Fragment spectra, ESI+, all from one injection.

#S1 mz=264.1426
strong (>30%): 200.1274 [C10H18NO3+ (CH2O2 + H2O lost)]
medium (5-30%): 86.0901 87.0303 114.0553 122.0700 128.1047 131.0557 135.0292 135.0900 152.0567 165.0992 182.1176 183.1176 201.1306 218.1367 [C10H20NO4+ (CH2O2 lost)] 228.1212 [C11H18NO4+ (2 H2O lost)] 235.1412 246.1312 [C11H20NO5+ (H2O lost)]
Assignment: Best ion formula, uncertain: C11H22NO6+. This scan alone may not settle the call. (p = 0.71). Observed at 0.4 min.

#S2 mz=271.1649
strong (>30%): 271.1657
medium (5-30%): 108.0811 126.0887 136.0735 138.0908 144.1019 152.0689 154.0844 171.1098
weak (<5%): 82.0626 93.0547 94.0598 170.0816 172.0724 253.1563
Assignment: Fragments with one fitting formula: 144.1019 C7H14NO2+, 138.0908 C8H12NO+, 93.0547 C3H9O3+. No confident formula. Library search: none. Observed at 2.2 min.

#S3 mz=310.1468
strong (>30%): 100.0211 [C4H6NS+] 146.0265 [C5H8NO2S+] 310.1467 [C16H24NO3S+ precursor]
medium (5-30%): 104.9995 [C3H5O2S+] 147.0271
weak (<5%): 84.0426 148.0253
Assignment: Likely formula C16H23NO3S ([M+H]+, ion C16H24NO3S+). Likely class: Carboxylic acids and derivatives. This scan alone may not settle the call. (p = 0.89). Observed at 2.4 min.
Possible structures for C16H23NO3S [M+H]+ (probability): CCC(C)(C)c1ccc(OCC2NC(C(=O)O)CS2)cc1 13%; Cc1ccc(C(C)(C)C)c(OCC2NC(C(=O)O)CS2)c1 3%; none of these 84%

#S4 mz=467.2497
strong (>30%): 467.2495 [C22H35N4O7+ precursor]
medium (5-30%): 191.1168 [C11H15N2O+] 318.2187 [C20H30O3+•] 362.2082 363.2129 380.2148 [C19H30N3O5+ (C3H5NO2 lost)] 423.2585 [C21H35N4O5+ (CO2 lost)] 425.2413
weak (<5%): 128.0712 167.1163 [C9H15N2O+] 193.1332 [C11H17N2O+] 201.1231 [C9H17N2O3+] 252.1735 [C18H22N+] 296.1638 [C19H22NO2+] 320.1940 [C17H26N3O3+] 336.2257 [C18H30N3O3+] 379.2663 [C20H35N4O3+ (C2O4 lost)] 381.2252 381.2449 421.2490 424.2692 426.2455
Assignment: Best ion formula, uncertain: C22H35N4O7+. (p = 0.58). Observed at 2.6 min.
Possible structures for C22H34N4O7 [M+H]+ (probability): CC(=O)NC(CCCCN=c1ccn(CCCCC(NC(C)=O)C(=O)O)c(C)c1O)C(=O)O 23%; none of these 77%

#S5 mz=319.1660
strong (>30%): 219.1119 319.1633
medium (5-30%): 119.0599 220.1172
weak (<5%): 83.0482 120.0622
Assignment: Fragments with one fitting formula: 119.0599 C7H7N2+. Candidate ion formulas, none certain: C17H23N2O4+, score 0.44. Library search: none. Observed at 2.6 min.

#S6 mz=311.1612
strong (>30%): 211.1074 [C10H15N2O3+] 311.1589 [C15H23N2O5+ precursor]
medium (5-30%): 112.0391 [C5H6NO2+] 193.0948 [C10H13N2O2+] 209.1310 293.1528 309.1892
Assignment: Best ion formula, uncertain: C15H23N2O5+. (p = 0.59). Observed at 2.7 min.

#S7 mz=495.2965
strong (>30%): 495.2944 [C28H39N4O4+ precursor]
medium (5-30%): 84.0779 112.1114 [C7H14N+] 130.0723 136.0730 155.1218 171.1508 225.0938 271.0968 [C17H11N4+] 350.1705 [C20H22N4O2+•] 352.1861 [C20H24N4O2+•] 369.1800 [C21H25N2O4+] 421.2100 [C25H29N2O4+ (C3H10N2 lost)] 452.2609 466.2681 [C27H36N3O4+ (CH3N lost)] 467.2828 478.2796 479.2692
Assignment: Likely formula C28H38N4O4 ([M+H]+, ion C28H39N4O4+). This scan alone may not settle the call. (p = 0.92). Observed at 2.9 min.
Possible structures for C28H38N4O4 [M+H]+ (probability): O=C1CC2NCCCNCCCCN(CCCN1)C(=O)CCc1ccc(O)c(c1)Oc1ccc2cc1 (in silico) 16%; none of these 84%

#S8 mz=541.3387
strong (>30%): 191.0693 [C11H11O3+] 541.3386 [C30H45N4O5+ precursor]
medium (5-30%): 112.1097 120.0798 [C8H10N+] 129.1021 [C6H13N2O+] 129.1368 143.1158 151.0716 175.1135 192.0744 247.1418 [C14H19N2O2+] 248.1267 [C14H18NO3+] 319.1999 [C18H27N2O3+] 360.2218 362.2368 377.2537 496.2963 524.3163
Assignment: Likely formula C30H44N4O5 ([M+H]+, ion C30H45N4O5+). (p = 0.86). Observed at 2.9 min.

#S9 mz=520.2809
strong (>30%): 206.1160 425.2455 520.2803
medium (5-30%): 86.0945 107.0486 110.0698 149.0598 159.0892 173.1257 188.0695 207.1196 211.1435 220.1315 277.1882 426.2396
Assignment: Fragments with one fitting formula: 110.0698 C5H8N3+, 107.0486 C7H7O+. No confident formula. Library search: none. Observed at 3.4 min.

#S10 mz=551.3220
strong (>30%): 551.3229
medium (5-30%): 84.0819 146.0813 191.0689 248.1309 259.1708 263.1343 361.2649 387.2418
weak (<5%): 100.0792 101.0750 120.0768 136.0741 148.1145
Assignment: Best ion formula, uncertain: C31H43N4O5+. This scan alone may not settle the call. Observed at 3.5 min.

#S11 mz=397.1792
strong (>30%): 234.1483 [C14H20NO2+]
medium (5-30%): 148.0745 [C9H10NO+] 176.1055 [C11H14NO+] 192.1376 [C12H18NO+] 216.1384 235.1516
Assignment: Best ion formula, uncertain: C19H29N2O5S+. (p = 0.56). Observed at 3.7 min.

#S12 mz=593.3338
strong (>30%): 343.1654 344.1726 [C22H22N3O+] 593.3330 [C33H45N4O6+ precursor]
medium (5-30%): 345.1760 468.2497 [C31H34NO3+] 469.2559 [C28H37O6+]
weak (<5%): 470.2604
Assignment: Likely formula C33H44N4O6 ([M+H]+, ion C33H45N4O6+). Likely class: Tetrapyrroles and derivatives. (p = 0.73). Observed at 4.1 min.
Possible structures for C33H44N4O6 [M+H]+ (probability): CCC1=C(C)C(Cc2[nH]c(C=C3N=C(CC4NC(=O)C(C)C4CC)C(C)=C3CCC(=O)O)c(CCC(=O)O)c2C)NC1=O (in silico) 16%; none of these 84%

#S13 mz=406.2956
strong (>30%): 369.0642 388.2838 [C24H38NO3+ (H2O lost)] 406.2954 [C24H40NO4+ precursor]
medium (5-30%): 109.0976 147.1184 177.1233 183.1150 [C14H15+] 195.1356 [C12H19O2+] 199.1500 353.2469 [C24H33O2+ (2 H2O + NH3 lost)] 370.2748 387.0789 389.2862
weak (<5%): 135.1184 157.1015 175.1102 [C12H15O+] 252.1834 371.2631
Assignment: Composition C24H40NO4+; not identified further. Likely class: Steroids and steroid derivatives. This scan alone may not settle the call. (p = 0.97). Observed at 4.1 min.
Possible structures (probability): CC(CCC(=O)O)C1CCC2C3C(O)CC4CC(N)CCC4(C)C3CC(=O)C12C as [M+H]+ 6%; 3,12-Diketocholanic acid, CC(CCC(=O)O)C1CCC2C3CCC4CC(=O)CCC4(C)C3CC(=O)C12C as [M+NH4]+ 4%; CC(CCC(=O)O)C1(N)CCC2C3C(=O)CC4CC(O)CCC4(C)C3CCC21C as [M+H]+ 4%; none of these 86%

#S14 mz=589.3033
strong (>30%): 464.2174 465.2244 [C28H33O6+] 466.2332
medium (5-30%): 299.1394 348.2076 [C24H28O2+•] 392.1974 [C28H26NO+] 406.2145 [C29H28NO+] 421.2343 467.2371 589.3010 [C33H41N4O6+ precursor]
weak (<5%): 346.1896 [C22H24N3O+]
Assignment: Likely formula C33H40N4O6 ([M+H]+, ion C33H41N4O6+). Likely class: Tetrapyrroles and derivatives. (p = 0.86). Observed at 4.7 min.
Possible structures for C33H40N4O6 [M+H]+ (probability): CC=C1C(=CC2=NC(=Cc3[nH]c(CC4NC(=O)C(CC)=C4C)c(C)c3CCC(=O)O)C(CCC(=O)O)=C2C)NC(=O)C1C (in silico) 13%; none of these 87%

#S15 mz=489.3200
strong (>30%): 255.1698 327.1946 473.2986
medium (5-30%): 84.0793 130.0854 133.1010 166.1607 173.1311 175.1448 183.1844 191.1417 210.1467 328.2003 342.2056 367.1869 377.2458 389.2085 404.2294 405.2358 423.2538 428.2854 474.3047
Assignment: Fragments with one fitting formula: 173.1311 C13H17+, 133.1010 C10H13+, 84.0793 C5H10N+. No confident formula. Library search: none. Observed at 4.9 min.

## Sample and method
Organism or sample type: Mus musculus
Acquired on: maXis
Time: post-injection day 9
Method: C18 UHPLC maXis positive
Latitude and longitude as deposited: 34.15 N, 118.14 W
Genotype: ChAT-Cre
Material: fecal pellet
Extract: 50% methanol
Treatment: DREADD stimulation
Study: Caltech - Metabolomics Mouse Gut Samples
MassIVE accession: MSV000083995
